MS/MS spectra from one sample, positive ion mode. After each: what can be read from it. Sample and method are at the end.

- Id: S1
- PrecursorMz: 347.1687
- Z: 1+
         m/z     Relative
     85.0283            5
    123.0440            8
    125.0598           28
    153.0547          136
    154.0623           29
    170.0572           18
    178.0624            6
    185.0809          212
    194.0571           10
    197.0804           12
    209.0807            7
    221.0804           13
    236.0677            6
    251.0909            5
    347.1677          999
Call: Low-mass fragments fit 153.0547 C8H9O3+, 125.0598 C7H9O2+. Formula: undetermined. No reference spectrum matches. Elutes at 2.1 min.

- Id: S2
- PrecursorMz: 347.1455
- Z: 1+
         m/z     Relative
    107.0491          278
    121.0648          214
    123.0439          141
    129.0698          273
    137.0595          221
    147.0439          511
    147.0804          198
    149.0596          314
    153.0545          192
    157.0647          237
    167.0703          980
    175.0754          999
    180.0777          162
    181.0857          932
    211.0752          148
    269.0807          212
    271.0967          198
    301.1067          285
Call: Low-mass fragments fit 153.0545 C8H9O3+, 129.0698 C10H9+, 121.0648 C8H9O+, 107.0491 C7H7O+. Formula: undetermined. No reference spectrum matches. Elutes at 2.5 min.

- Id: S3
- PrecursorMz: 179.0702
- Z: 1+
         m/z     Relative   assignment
     91.0543          138 C7H7+ (C3H4O3 lost)
     95.0492           84 C6H7O+ (C4H4O2 lost)
    105.0699          163 C8H9+ (C2H2O3 lost)
    107.0492          160 C7H7O+ (C3H4O2 lost)
    109.0645           73 C7H9O+ (C3H2O2 lost)
    119.0491          463 C8H7O+ (C2H4O2 lost)
    119.0855          151
    121.0647           67 C8H9O+ (C2H2O2 lost)
    133.0645           83 C9H9O+ (CH2O2 lost)
    133.1012          342
    137.0957           86
    143.0856           89
    147.0440          999 C9H7O2+ (CH4O lost)
    151.0754          106 C9H11O2+ (CO lost)
    151.1117          110
    161.0790           88
    161.0960          262
    179.0703          281 C10H11O3+ (precursor)
Call: Tentatively Methyl 4-hydroxycinnamate, COC(=O)C=Cc1ccc(O)cc1 or a related isomer (C10H10O3, [M+H]+). Confidence 0.54. Elutes at 1.7 min.
Candidates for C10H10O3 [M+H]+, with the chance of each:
  Methyl 4-hydroxycinnamate, COC(=O)C=Cc1ccc(O)cc1 0.34
  Coniferyl aldehyde, COc1cc(C=CC=O)ccc1O 0.07
  none of these 0.59

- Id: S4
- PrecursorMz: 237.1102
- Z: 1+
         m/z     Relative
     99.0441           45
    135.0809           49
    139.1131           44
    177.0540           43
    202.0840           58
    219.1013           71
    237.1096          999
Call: Tentative composition C11H18NaO4+. This ion alone may not settle the call. Elutes at 1.7 min.

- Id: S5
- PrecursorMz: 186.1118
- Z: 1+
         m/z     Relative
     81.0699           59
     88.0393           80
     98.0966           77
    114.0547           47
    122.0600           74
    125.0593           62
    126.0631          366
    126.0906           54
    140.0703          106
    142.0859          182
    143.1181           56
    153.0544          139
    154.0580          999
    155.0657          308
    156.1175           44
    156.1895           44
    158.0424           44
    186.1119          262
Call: Tentative composition C9H16NO3+. A better scan would help confirm this. Some main peaks are unassigned, so the spectrum may be mixed. Elutes at 1.7 min.

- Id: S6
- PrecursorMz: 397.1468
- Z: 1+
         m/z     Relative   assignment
     83.0494            5
    154.1014            5
    185.0420           46 C6H10NaO5+
    219.0620           23 C10H12NaO4+ (C7H14O5 lost)
    234.0863          168 C11H15NaO4+•
    235.0941          149 C11H16NaO4+ (C6H10O5 lost)
    241.2365            5
    366.1287           10
    367.1352            6
    397.1466          999 C17H26NaO9+ (precursor)
Call: Tentatively Dihydrosyringin, COc1cc(CCCO)cc(OC)c1OC1OC(CO)C(O)C(O)C1O or a related isomer (C17H26O9, [M+Na]+). Likely class: Organooxygen compounds. Confidence 0.54. Elutes at 2.1 min.
Candidates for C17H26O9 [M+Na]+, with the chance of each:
  Dihydrosyringin, COc1cc(CCCO)cc(OC)c1OC1OC(CO)C(O)C(O)C1O 0.54
  none of these 0.46

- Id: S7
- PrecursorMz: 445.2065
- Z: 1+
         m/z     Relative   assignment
     81.0700           59      C6H9+
     83.0492          999     C5H7O+
     85.0648           43     C5H9O+
     87.0441          212    C4H7O2+
     89.0597          400    C4H9O2+
     97.0648           29
    101.0598           25
    109.0647          120     C7H9O+
    113.0596           28
    115.0752           31
    127.0753          368   C7H11O2+
    133.0858          231   C6H13O3+
    159.1016           28
    171.1015          134   C9H15O3+
    193.0853           22
    215.1273           50  C11H19O4+
    265.1433           84 C15H21O4+ (C6H12O6 lost)
    427.2519           28
Call: Likely formula C21H32O10 ([M+H]+, ion C21H33O10+). Confidence 0.86. Elutes at 2.5 min.

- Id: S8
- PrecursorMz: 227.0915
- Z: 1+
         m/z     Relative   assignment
     95.0491           36
    123.0439           91 C7H7O2+ (C4H8O3 lost)
    140.0467          434   C7H8O3+•
    155.0702          495 C8H11O3+ (C3H4O2 lost)
    167.0704           32
    167.1067           31
    171.0650           37
    179.0701           26
    181.0494          999 C9H9O4+ (C2H6O lost)
    209.0807          193 C11H13O4+ (H2O lost)
    209.1143           25
    227.0913          115 C11H15O5+ (precursor)
Call: Tentatively COc1cc(C(=O)CCO)cc(OC)c1O or a related isomer (C11H14O5, [M+H]+). Likely class: Organooxygen compounds. Confidence 0.50. Elutes at 2.3 min.
Candidates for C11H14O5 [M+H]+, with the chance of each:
  COc1cc(C(=O)CCO)cc(OC)c1O 0.40
  none of these 0.60

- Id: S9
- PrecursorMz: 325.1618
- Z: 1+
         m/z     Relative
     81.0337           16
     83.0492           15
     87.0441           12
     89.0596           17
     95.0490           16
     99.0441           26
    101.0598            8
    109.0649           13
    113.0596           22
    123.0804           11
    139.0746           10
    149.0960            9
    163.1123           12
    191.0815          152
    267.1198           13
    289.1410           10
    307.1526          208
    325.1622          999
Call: Reads as metal adduct ion. Confidence 0.65. Elutes at 2.4 min.

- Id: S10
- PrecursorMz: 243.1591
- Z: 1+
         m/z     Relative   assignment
     79.0545          104 C6H7+ (C7H16O4 lost)
     81.0701          217 C6H9+ (C7H14O4 lost)
     95.0855          342 C7H11+ (C6H12O4 lost)
     99.0443           45 C5H7O2+ (C8H16O2 lost)
     99.0803           39
    105.0699          178 C8H9+ (C5H14O4 lost)
    107.0854           51 C8H11+ (C5H12O4 lost)
    109.0647           36
    123.0804          999 C8H11O+ (C5H12O3 lost)
    125.0961          121 C8H13O+ (C5H10O3 lost)
    141.0910          128 C8H13O2+ (C5H10O2 lost)
    149.0233           42
    149.0960           36
    151.0754          272
    169.0861           67 C9H13O3+ (C4H10O lost)
    187.0966          112 C9H15O4+ (C4H8 lost)
    207.1380           37
    215.0708           55
Call: Likely formula C13H22O4 ([M+H]+, ion C13H23O4+). Confidence 0.89. Elutes at 2.4 min.

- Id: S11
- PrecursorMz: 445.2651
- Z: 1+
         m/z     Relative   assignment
     81.0699           77      C6H9+
     83.0493          999     C5H7O+
     85.0648           38
     87.0441          241    C4H7O2+
     89.0597          402    C4H9O2+
     97.0648           35
    109.0647          127     C7H9O+
    113.0596           36
    115.0753           33
    127.0753          363   C7H11O2+
    131.0701           25
    133.0859          234   C6H13O3+
    171.1017          109   C9H15O3+
    193.0854           26
    215.1272           51  C11H19O4+
    265.1433           80
    427.2528           29
    445.2637           88 C19H41O11+ (precursor)
Call: Likely formula C19H40O11 ([M+H]+, ion C19H41O11+). Confidence 0.81. Elutes at 2.5 min.

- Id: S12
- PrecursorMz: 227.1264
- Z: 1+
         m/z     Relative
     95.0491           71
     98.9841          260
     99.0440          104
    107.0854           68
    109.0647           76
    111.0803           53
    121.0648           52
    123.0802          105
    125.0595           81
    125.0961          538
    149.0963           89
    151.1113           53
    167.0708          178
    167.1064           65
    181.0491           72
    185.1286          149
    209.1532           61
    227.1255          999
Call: Losses from the precursor: C2H4O2 to 167.1064. Low-mass fragments fit 167.0708 C9H11O3+, 149.0963 C10H13O+, 125.0961 C8H13O+, 121.0648 C8H9O+, 111.0803 C7H11O+, 109.0647 C7H9O+, 107.0854 C8H11+, 99.0440 C5H7O2+, 95.0491 C6H7O+. Formula: undetermined. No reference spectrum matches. Elutes at 1.7 min.

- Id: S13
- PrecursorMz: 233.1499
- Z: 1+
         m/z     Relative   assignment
     83.0858          269 C6H11+ (C4H10N2O4 lost)
     84.9598           71
     98.0586           38
    107.0854           44 C8H11+ (C2H10N2O4 lost)
    128.1075           99 C7H14NO+ (C3H7NO3 lost)
    143.1180           82 C7H15N2O+ (C3H6O3 lost)
    145.1018           69
    157.1011           50
    159.1167           57
    171.1129          999 C8H15N2O2+ (C2H6O2 lost)
    173.0966           72
    175.1116           91
    182.0374           39
    187.1126           45
    199.9662           48
    227.7404           44
    233.1539          101
Call: Tentatively 2-hydroxyethyl N-(6-formamidohexyl)carbamate, O=CNCCCCCCNC(=O)OCCO (C10H20N2O4, [M+H]+). Likely class: Carboxylic acids and derivatives. Confidence 0.51. Elutes at 2.0 min.
Candidates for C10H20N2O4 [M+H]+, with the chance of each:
  2-hydroxyethyl N-(6-formamidohexyl)carbamate, O=CNCCCCCCNC(=O)OCCO 0.51
  none of these 0.49

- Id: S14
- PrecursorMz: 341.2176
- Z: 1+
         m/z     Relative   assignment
     81.0700           37
     83.0493          999     C5H7O+
     85.0648           69     C5H9O+
     87.0441          141    C4H7O2+
     89.0597          450    C4H9O2+
     99.0443           52    C5H7O2+
    101.0597          138    C5H9O2+
    103.0754           35
    113.0597          175    C6H9O2+
    115.0754           67   C6H11O2+
    127.0753          175   C7H11O2+
    129.0911           54   C7H13O2+
    133.0858          182   C6H13O3+
    137.0596           43    C8H9O2+
    141.0909          109   C8H13O2+
    145.0861           39
    159.1015           48 C8H15O3+ (C7H18O5 lost)
    177.1120           37
Call: Tentatively COCCOCCOCCOCCOCCOCCOCCO (C15H32O8, [M+H]+). Likely class: Organooxygen compounds. A better scan would help confirm this. Confidence 0.58. Elutes at 2.5 min.
Candidates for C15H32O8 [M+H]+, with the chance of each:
  COCCOCCOCCOCCOCCOCCOCCO 0.58
  none of these 0.42

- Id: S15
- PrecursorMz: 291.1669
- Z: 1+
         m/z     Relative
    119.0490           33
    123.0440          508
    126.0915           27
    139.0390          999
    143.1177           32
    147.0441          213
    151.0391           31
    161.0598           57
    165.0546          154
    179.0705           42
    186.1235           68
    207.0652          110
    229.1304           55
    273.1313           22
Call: Low-mass fragments fit 139.0390 C7H7O3+, 123.0440 C7H7O2+. Formula: undetermined. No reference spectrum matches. Elutes at 2.0 min.

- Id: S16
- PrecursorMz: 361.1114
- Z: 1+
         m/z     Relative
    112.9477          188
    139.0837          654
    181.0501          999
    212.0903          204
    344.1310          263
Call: Tentative composition C15H21O10+. This ion alone may not settle the call. Elutes at 2.0 min.

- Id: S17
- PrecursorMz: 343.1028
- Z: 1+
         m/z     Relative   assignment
     81.0337           73     C5H5O+
     85.0284           41    C4H5O2+
     97.0283           38
     99.0443           37
    109.0284           44    C6H5O2+
    127.0391           34
    140.0467          108   C7H8O3+•
    155.0701           65 C8H11O3+ (C7H8O6 lost)
    171.0650           50 C8H11O4+ (C7H8O5 lost)
    181.0495          999 C9H9O4+ (C6H10O5 lost)
    199.0601           23
    325.0914           44 C15H17O8+ (H2O lost)
Call: Tentatively COc1cc(C(=O)OCC2OC(O)C(O)C(O)C2O)cc(OC)c1O or a related isomer (C15H20O10, [M+H-H2O]+). Likely class: Tannins. Confidence 0.59. Elutes at 1.9 min.
Candidates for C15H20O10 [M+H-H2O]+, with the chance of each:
  COc1cc(C(=O)OCC2OC(O)C(O)C(O)C2O)cc(OC)c1O 0.59
  Benzoic acid + 1O, 2MeO, O-Hex, COc1cc(C(=O)OC2OC(CO)C(O)C(O)C2O)cc(OC)c1O 0.05
  none of these 0.36

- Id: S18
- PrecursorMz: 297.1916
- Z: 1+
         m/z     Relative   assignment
     81.0701           28
     83.0493          999     C5H7O+
     85.0649           52     C5H9O+
     87.0441          103    C4H7O2+
     89.0597           92    C4H9O2+
     99.0440           62 C5H7O2+ (C8H22O5 lost)
    101.0597          127 C5H9O2+ (C8H20O5 lost)
    113.0597          123 C6H9O2+ (C7H20O5 lost)
    115.0755           79 C6H11O2+ (C7H18O5 lost)
    127.0753          174 C7H11O2+ (C6H18O5 lost)
    129.0909           67 C7H13O2+ (C6H16O5 lost)
    133.0855           39
    141.0908          108 C8H13O2+ (C5H16O5 lost)
    145.0859           46 C7H13O3+ (C6H16O4 lost)
    159.1014           58 C8H15O3+ (C5H14O4 lost)
    221.1386           35
    239.1258           29
    297.1920           37 C13H29O7+ (precursor)
Call: Tentative composition C13H29O7+. Confidence 0.59. Elutes at 2.2 min.

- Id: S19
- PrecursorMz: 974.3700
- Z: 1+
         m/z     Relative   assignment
     87.0441           29
     97.0285           49    C5H5O2+
    115.0389           75    C5H7O3+
    133.0495           43    C5H9O4+
    153.0547          152    C8H9O3+
    167.0702           59   C9H11O3+
    170.0576           44
    185.0808          999   C9H13O4+
    194.0571           89
    197.0808           85  C10H13O4+
    209.0807          179  C11H13O4+
    227.0915          141  C11H15O5+
    251.0914           58  C13H15O5+
    263.0919           50  C14H15O5+
    281.1018          122  C14H17O6+
    299.1131           35
    317.1239           35
    347.1347           29
Call: Tentative composition C40H64NO26+. Confidence 0.67. Elutes at 2.1 min.

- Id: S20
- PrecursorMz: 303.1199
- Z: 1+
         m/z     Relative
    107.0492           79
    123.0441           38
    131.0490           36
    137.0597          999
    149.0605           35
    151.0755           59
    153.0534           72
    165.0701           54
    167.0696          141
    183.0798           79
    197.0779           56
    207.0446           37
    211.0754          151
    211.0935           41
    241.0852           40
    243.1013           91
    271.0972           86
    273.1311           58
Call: Low-mass fragments fit 107.0492 C7H7O+. Formula: undetermined. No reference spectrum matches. Elutes at 1.8 min.

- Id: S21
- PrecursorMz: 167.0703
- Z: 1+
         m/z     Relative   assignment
     79.0544           41 C6H7+ (C3H4O3 lost)
     81.0701           33 C6H9+ (C3H2O3 lost)
     84.9598           34
     91.0543           24 C7H7+ (C2H4O3 lost)
     93.0700           42 C7H9+ (C2H2O3 lost)
    107.0855          150
    109.0648          116 C7H9O+ (C2H2O2 lost)
    121.0649           35 C8H9O+ (CH2O2 lost)
    121.1011           57
    123.0440           88 C7H7O2+ (C2H4O lost)
    123.0805           22 C8H11O+ (CO2 lost)
    124.0520           35   C7H8O2+•
    125.0962           31
    131.0855           33
    139.0753           22 C8H11O2+ (CO lost)
    149.0961          130
    152.0470           27   C8H8O3+•
    167.0703          999 C9H11O3+ (precursor)
Call: Likely formula C9H10O3 ([M+H]+, ion C9H11O3+). Confidence 0.85. Elutes at 2.0 min.

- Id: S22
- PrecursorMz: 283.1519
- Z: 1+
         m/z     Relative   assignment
     89.0613           12
     95.0507            8
     99.0455           11
    109.0663            8
    123.0819            8
    161.0976            7
    165.0914            6
    189.0919            7
    205.1234            7
    207.1012            7
    225.1110           10
    247.1320           12
    265.1412          288 C13H22NaO4+ (H2O lost)
    283.1513          999 C13H24NaO5+ (precursor)
Call: Ion formula C13H24NaO5+; adduct and structure open. A better scan would help confirm this. Confidence 0.92. Elutes at 2.4 min.

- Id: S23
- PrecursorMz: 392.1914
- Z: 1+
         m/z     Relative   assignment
     85.0285           36
     97.0288           23
    107.0492          231     C7H7O+
    135.0806          109    C9H11O+
    149.0232           21
    163.0754          542  C10H11O2+
    167.0703          999   C9H11O3+
    195.1016          541 C11H15O3+ (C6H15NO6 lost)
    213.1122          879 C11H17O4+ (C6H13NO5 lost)
Call: Tentatively Dihydrosyringin, COc1cc(CCCO)cc(OC)c1OC1OC(CO)C(O)C(O)C1O or a related isomer (C17H26O9, [M+NH4]+). Likely class: Organooxygen compounds. Confidence 0.60. Elutes at 2.1 min.
Candidates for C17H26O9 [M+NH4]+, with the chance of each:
  Dihydrosyringin, COc1cc(CCCO)cc(OC)c1OC1OC(CO)C(O)C(O)C1O 0.60
  none of these 0.40

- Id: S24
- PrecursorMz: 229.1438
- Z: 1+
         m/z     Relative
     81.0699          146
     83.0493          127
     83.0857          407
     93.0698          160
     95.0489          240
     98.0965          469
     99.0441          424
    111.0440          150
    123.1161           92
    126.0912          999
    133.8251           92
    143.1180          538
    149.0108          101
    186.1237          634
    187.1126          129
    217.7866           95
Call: Ion formula C12H21O4+; adduct and structure open. A better scan would help confirm this. Elutes at 2.1 min.

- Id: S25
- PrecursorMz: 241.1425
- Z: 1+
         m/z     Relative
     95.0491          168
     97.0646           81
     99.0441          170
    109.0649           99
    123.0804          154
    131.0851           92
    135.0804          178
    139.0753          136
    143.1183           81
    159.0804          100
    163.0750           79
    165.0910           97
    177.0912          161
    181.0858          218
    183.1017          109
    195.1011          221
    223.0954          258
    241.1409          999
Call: Losses from the precursor: C2H6O to 195.1011. Low-mass fragments fit 135.0804 C9H11O+, 123.0804 C8H11O+, 109.0649 C7H9O+, 99.0441 C5H7O2+, 95.0491 C6H7O+. Formula: undetermined. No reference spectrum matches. Elutes at 1.6 min.

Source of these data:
Species named by the depositors: Homo sapiens
Acquired on: Q Exactive
Preparation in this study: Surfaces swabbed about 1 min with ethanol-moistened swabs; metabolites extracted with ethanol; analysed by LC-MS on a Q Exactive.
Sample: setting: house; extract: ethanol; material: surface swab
Dataset: Homechem LCMS data
MassIVE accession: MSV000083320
